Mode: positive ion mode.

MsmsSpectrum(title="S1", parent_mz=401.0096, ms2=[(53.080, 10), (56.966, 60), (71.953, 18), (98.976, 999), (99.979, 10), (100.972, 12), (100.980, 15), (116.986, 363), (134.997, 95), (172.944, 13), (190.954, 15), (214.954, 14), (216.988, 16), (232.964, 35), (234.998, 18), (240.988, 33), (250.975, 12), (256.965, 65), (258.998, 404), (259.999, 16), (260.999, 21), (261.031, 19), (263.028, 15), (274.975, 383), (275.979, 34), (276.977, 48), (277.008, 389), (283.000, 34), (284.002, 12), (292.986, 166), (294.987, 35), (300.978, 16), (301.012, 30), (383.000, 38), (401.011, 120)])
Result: Probably not a sample metabolite as such: calcium adduct ion, CaC13H15NO9S+. Energy setting: 27.5.

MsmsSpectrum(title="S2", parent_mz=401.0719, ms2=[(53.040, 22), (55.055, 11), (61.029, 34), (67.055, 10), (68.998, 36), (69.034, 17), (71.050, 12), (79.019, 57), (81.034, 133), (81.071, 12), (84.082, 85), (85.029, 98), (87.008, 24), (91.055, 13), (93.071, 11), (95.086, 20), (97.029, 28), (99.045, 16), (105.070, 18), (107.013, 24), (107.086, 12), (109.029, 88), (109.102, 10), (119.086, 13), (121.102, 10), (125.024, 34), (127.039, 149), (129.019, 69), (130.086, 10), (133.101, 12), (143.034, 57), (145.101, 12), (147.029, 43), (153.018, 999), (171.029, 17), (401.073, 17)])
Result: Likely formula C16H16O12 ([M+H]+, ion C16H17O12+). Energy setting: 27.5.
Peak assignments: 401.073 C16H17O12+ (precursor); 153.018 C7H5O4+; 147.029 C5H7O5+; 143.034 C6H7O4+; 129.019 C5H5O4+; 127.039 C6H7O3+; 109.029 C6H5O2+; 85.029 C4H5O2+; 81.034 C5H5O+; 79.019 C5H3O+

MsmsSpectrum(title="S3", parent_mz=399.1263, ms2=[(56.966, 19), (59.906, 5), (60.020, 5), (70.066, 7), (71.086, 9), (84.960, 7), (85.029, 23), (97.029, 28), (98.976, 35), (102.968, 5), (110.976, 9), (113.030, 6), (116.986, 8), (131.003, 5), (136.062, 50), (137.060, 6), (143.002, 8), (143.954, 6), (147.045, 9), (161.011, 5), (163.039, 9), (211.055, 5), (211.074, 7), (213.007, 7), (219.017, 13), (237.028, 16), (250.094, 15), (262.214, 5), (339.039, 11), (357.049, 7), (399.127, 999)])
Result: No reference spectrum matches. No confident formula. Fragments with one fitting formula: 136.062 C5H6N5+, 85.029 C4H5O2+. Energy setting: 27.5.

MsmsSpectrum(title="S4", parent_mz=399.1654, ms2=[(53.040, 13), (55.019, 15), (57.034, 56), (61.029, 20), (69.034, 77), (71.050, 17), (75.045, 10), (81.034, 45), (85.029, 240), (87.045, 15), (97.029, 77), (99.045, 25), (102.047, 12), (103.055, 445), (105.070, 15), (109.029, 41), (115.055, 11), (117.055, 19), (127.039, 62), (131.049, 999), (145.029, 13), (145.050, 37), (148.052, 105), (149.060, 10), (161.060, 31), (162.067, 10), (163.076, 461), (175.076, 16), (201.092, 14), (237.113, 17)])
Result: [M+H-H2O]+ of C19H28O10; a weak lead is COc1cc(C=CCO)ccc1OC(CO)COC1OC(CO)C(O)C(O)C1O or something close to it. Energy setting: 27.5.
Peak assignments: 163.076 C10H11O2+; 148.052 C9H8O2+•; 131.049 C9H7O+; 127.039 C6H7O3+; 109.029 C6H5O2+; 103.055 C8H7+; 97.029 C5H5O2+; 85.029 C4H5O2+; 81.034 C5H5O+; 69.034 C4H5O+; 57.034 C3H5O+
Structure candidates for C19H28O10 [M+H-H2O]+, most likely first: COc1cc(C=CCO)ccc1OC(CO)COC1OC(CO)C(O)C(O)C1O: 0.14; COc1cc(C=CCOC(CO)COC2OC(CO)C(O)C(O)C2O)ccc1O: 0.04; something else: 0.82

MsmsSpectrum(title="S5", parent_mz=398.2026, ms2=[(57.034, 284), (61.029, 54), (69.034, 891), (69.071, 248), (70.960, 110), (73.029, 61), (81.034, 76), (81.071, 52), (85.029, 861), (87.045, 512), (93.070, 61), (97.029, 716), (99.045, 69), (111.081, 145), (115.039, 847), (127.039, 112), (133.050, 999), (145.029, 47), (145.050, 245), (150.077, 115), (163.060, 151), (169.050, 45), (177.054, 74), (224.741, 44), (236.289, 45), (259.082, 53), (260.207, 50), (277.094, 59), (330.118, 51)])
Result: [M+NH4]+ of C16H28O10; a weak lead is 3-Methyl-3-butenyl apiosyl-(1->6)-glucoside, C=C(C)CCOC1OC(COC2OCC(O)(CO)C2O)C(O)C(O)C1O or something close to it. Energy setting: 27.5.
Peak assignments: 177.054 C10H9O3+; 169.050 C8H9O4+; 163.060 C6H11O5+; 150.077 C5H12NO4+; 145.050 C6H9O4+; 145.029 C9H5O2+; 133.050 C5H9O4+; 127.039 C6H7O3+; 115.039 C5H7O3+; 111.081 C7H11O+; 99.045 C5H7O2+; 97.029 C5H5O2+; 93.070 C7H9+; 87.045 C4H7O2+; 85.029 C4H5O2+; 81.071 C6H9+; 81.034 C5H5O+; 73.029 C3H5O2+; 69.071 C5H9+; 69.034 C4H5O+; 61.029 C2H5O2+; 57.034 C3H5O+
Structure candidates for C16H28O10 [M+NH4]+, most likely first: 3-Methyl-3-butenyl apiosyl-(1->6)-glucoside, C=C(C)CCOC1OC(COC2OCC(O)(CO)C2O)C(O)C(O)C1O: 0.10; something else: 0.90

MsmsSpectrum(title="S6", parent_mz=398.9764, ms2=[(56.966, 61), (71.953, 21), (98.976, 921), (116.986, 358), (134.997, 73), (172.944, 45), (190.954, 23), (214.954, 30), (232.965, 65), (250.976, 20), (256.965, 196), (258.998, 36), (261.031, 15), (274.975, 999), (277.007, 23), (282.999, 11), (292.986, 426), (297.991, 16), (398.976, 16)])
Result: Likely inorganic or metal-containing ion. Energy setting: 27.5.

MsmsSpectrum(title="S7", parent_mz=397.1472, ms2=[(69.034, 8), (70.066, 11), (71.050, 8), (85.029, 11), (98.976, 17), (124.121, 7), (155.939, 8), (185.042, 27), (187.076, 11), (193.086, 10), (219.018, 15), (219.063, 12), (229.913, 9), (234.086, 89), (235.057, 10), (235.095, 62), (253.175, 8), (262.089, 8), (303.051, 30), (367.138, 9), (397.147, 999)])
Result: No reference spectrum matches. No confident formula. Precursor loses CH2O to 367.138, C6H10O5 to 235.095. Fragments with one fitting formula: 85.029 C4H5O2+, 71.050 C4H7O+, 69.034 C4H5O+. Energy setting: 27.5.

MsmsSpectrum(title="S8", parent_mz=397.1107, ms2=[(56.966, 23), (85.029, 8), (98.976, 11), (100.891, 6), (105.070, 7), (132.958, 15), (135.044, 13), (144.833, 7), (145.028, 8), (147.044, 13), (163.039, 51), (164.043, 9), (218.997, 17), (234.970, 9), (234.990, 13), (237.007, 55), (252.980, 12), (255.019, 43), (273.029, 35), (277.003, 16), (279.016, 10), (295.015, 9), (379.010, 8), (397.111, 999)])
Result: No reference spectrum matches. No confident formula. Fragments with one fitting formula: 105.070 C8H9+, 85.029 C4H5O2+. Energy setting: 27.5.

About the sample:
Organism listed for the study: Rosa multiflora
MS platform: Q Exactive
Data set: Reference metabolome of Rosa multiflora, several tissues, redundant spectra removed
